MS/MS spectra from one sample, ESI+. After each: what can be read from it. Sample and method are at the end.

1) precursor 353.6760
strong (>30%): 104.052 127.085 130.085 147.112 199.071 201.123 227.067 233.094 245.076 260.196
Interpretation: Not annotated. Eluted at 1.5 min.

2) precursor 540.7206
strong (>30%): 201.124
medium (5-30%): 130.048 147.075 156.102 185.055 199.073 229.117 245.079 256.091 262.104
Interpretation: Low-mass fragments fit 156.102 C8H14NO2+, 147.075 C5H11N2O3+. Eluted at 1.5 min.

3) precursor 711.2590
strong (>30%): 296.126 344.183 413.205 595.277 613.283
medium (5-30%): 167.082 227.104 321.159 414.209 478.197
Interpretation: Precursor loses H3PO4 to 613.283. Eluted at 1.6 min.

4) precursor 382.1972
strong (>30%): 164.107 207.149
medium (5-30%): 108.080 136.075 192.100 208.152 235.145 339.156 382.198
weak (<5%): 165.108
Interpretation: Ion formula probably C18H28N3O6+. Eluted at 1.6 min.
Peaks: 108.080 C7H10N+ | 136.075 C8H10NO+ | 164.107 C10H14NO+ | 192.100 C11H14NO2+ loss of C7H14N2O4 | 207.149 C12H19N2O+ loss of C6H9NO5 | 235.145 C13H19N2O2+ loss of C5H9NO4 | 339.156 C16H23N2O6+ loss of C2H5N | 382.198 precursor

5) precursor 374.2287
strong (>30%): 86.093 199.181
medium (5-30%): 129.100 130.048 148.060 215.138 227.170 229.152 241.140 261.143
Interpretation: Ion formula probably C17H32N3O6+. Eluted at 1.6 min.
Peaks: 129.100 C6H13N2O+ | 130.048 C5H8NO3+ | 148.060 C5H10NO4+ | 199.181 C11H23N2O+ loss of C6H9NO5 | 215.138 C10H19N2O3+ loss of C7H13NO3 | 229.152 C11H21N2O3+ loss of C6H11NO3 | 241.140 C8H21N2O6+ loss of C9H11N | 261.143 C11H21N2O5+ loss of C6H11NO
Ranked candidates for C17H31N3O6 [M+H]+: Leu-Leu-Glu, CC(C)CC(N)C(=O)NC(CC(C)C)C(=O)NC(CCC(=O)O)C(=O)O (0.20) | Ile-Ile-Glu, CCC(C)C(N)C(=O)NC(C(=O)NC(CCC(=O)O)C(=O)O)C(C)CC (0.12) | Leu-Ile-Glu, CCC(C)C(NC(=O)C(N)CC(C)C)C(=O)NC(CCC(=O)O)C(=O)O (0.05) | Ile-Leu-Glu, CCC(C)C(N)C(=O)NC(CC(C)C)C(=O)NC(CCC(=O)O)C(=O)O (0.05) | none of these (0.58)

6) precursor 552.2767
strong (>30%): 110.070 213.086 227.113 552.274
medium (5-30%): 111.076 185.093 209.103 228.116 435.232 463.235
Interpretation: Ion C24H38N7O8+, likely [M+H]+ of C24H37N7O8; structure open. Eluted at 1.6 min.
Peaks: 110.070 C5H8N3+ | 435.232 C20H31N6O5+ loss of C4H7NO3 | 552.274 precursor

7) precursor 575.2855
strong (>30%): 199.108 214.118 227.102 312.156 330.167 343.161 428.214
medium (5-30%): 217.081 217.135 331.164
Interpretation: Tentatively NC(=O)CCC(NC(=O)C1CCCN1C(=O)C1CCCN1C(=O)C(N)Cc1ccccc1)C(=O)NC(CO)C(=O)O or a related isomer (C27H38N6O8, [M+H]+). A better scan would help confirm this. Eluted at 1.6 min.
Peaks: 199.108 C9H15N2O3+ | 214.118 C9H16N3O3+ | 331.164 C18H23N2O4+
Ranked candidates for C27H38N6O8 [M+H]+: NC(=O)CCC(NC(=O)C1CCCN1C(=O)C1CCCN1C(=O)C(N)Cc1ccccc1)C(=O)NC(CO)C(=O)O (0.61) | none of these (0.39)

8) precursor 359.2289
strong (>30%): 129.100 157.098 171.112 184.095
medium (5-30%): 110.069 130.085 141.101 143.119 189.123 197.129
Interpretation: Ion formula probably C16H31N4O5+. A better scan would help confirm this. Eluted at 1.7 min.
Peaks: 129.100 C6H13N2O+ | 130.085 C6H12NO2+ | 141.101 C7H13N2O+ | 171.112 C8H15N2O2+ loss of C8H16N2O3 | 184.095 C9H14NO3+ loss of C7H17N3O2 | 189.123 C8H17N2O3+ loss of C8H14N2O2 | 197.129 C10H17N2O2+ loss of C6H14N2O3

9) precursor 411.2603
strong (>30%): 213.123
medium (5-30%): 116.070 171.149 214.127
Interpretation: [M+H]+ of C20H34N4O5; probably CC(C)C(N)C(=O)NC(C(=O)N1CCCC1C(=O)N1CCCC1C(=O)O)C(C)C or a near isomer. Class: Polypeptides. Eluted at 1.7 min.
Peaks: 116.070 C5H10NO2+ | 171.149 C9H19N2O+ | 213.123 C10H17N2O3+ loss of C10H18N2O2
Ranked candidates for C20H34N4O5 [M+H]+: CC(C)C(N)C(=O)NC(C(=O)N1CCCC1C(=O)N1CCCC1C(=O)O)C(C)C (0.78) | none of these (0.22)

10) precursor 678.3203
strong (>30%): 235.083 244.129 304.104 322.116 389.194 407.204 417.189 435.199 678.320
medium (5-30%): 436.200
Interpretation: Ion formula probably C29H44N9O10+. Eluted at 1.7 min.

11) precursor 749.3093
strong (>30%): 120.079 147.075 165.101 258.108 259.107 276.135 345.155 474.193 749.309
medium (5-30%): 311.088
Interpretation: Ion formula probably C32H45N8O13+. Eluted at 1.8 min.
Peaks: 120.079 C8H10N+ | 147.075 C5H11N2O3+ | 165.101 C9H13N2O+ | 259.107 C14H15N2O3+ | 749.309 precursor
Ranked candidates for C32H44N8O13 [M+H]+: C=C(NC(=O)C(CCC(N)=O)NC(=O)C(N)Cc1ccccc1)C(=O)NC(CCC(=O)O)C(=O)NC(CCC(=O)O)C(=O)NC(CCC(N)=O)C(=O)O (in silico) (0.12) | none of these (0.88)

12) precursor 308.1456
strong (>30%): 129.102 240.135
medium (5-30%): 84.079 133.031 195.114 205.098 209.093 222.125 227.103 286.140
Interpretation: Tentatively Ritlecitinib, C=CC(=O)N1CC(Nc2ncnc3[nH]ccc23)CCC1C or a related isomer (C15H19N5O, [M+Na]+). A better scan would help confirm this. Eluted at 1.8 min.
Peaks: 84.079 C5H10N+ | 129.102 C6H13N2O+ loss of C9H6N3Na
Ranked candidates for C15H19N5O [M+Na]+: Ritlecitinib, C=CC(=O)N1CC(Nc2ncnc3[nH]ccc23)CCC1C (0.31) | none of these (0.69)

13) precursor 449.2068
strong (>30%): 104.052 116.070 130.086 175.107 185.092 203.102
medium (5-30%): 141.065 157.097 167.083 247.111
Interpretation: Tentatively CSCCC(NC(=O)C(NC(=O)C(N)C(C)O)C(C)O)C(=O)N1CCCC1C(=O)O or a related isomer (C18H32N4O7S, [M+H]+). Eluted at 1.8 min.
Peaks: 104.052 C4H10NS+ | 116.070 C5H10NO2+ | 130.086 C6H12NO2+ | 141.065 C6H9N2O2+ | 157.097 C7H13N2O2+ | 167.083 C5H15N2O2S+ | 175.107 C7H15N2O3+ | 185.092 C8H13N2O3+ | 203.102 C8H15N2O4+ | 247.111 C10H19N2O3S+
Ranked candidates for C18H32N4O7S [M+H]+: CSCCC(NC(=O)C(NC(=O)C(N)C(C)O)C(C)O)C(=O)N1CCCC1C(=O)O (0.60) | none of these (0.40)

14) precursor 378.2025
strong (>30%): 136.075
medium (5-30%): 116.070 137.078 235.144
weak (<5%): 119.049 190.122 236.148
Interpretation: [M+H]+ of C19H27N3O5; probably Tyr-Val-Pro, CC(C)C(NC(=O)C(N)Cc1ccc(O)cc1)C(=O)N1CCCC1C(=O)O or a near isomer. Eluted at 1.9 min.
Peaks: 116.070 C5H10NO2+ | 136.075 C8H10NO+ | 190.122 C12H16NO+ loss of C7H12N2O4 | 235.144 C13H19N2O2+ loss of C6H9NO3
Ranked candidates for C19H27N3O5 [M+H]+: Tyr-Val-Pro, CC(C)C(NC(=O)C(N)Cc1ccc(O)cc1)C(=O)N1CCCC1C(=O)O (0.79) | none of these (0.21)

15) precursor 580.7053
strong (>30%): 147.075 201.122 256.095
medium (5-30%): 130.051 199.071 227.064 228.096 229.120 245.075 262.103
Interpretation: Unassigned. Eluted at 1.9 min.

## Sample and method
Organism: Staphylococcus aureus
Acquired on: impact
Time: 2.25 h
Strain: D712
Method: positive polarity, MS2
Medium: CA-MHB
Data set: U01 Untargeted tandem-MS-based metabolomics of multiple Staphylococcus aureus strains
